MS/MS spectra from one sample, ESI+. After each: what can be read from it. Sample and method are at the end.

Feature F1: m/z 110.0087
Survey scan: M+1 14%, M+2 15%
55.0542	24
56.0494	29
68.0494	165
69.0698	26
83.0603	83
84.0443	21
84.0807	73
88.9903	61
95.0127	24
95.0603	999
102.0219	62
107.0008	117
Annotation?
Reads as magnesium adduct ion (MgC3H4NO2+). This scan alone may not settle the call. Estimated probability 0.94. RT = 0.8 min CE 35.

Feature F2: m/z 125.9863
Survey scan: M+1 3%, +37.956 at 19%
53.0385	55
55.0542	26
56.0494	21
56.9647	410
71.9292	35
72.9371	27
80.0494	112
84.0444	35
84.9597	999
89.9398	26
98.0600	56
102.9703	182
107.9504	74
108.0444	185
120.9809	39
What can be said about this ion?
Reads as calcium adduct ion (CaC3H4NO2+). Estimated probability 0.65. RT = 0.8 min CE 35.

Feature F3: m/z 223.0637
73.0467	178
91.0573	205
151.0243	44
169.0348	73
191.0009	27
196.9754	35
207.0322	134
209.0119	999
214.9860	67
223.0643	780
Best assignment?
Reads as metal adduct ion. Estimated probability 0.55. RT = 0.8 min CE 35.

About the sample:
Sample origin: Homo sapiens
Acquired on: Thermo Orbitrap Fusion Lumos Tribrid
Method: reversed-phase positive mode
Material: pre-infusion CD19 CAR-T cells
Clinical group: leukemia
This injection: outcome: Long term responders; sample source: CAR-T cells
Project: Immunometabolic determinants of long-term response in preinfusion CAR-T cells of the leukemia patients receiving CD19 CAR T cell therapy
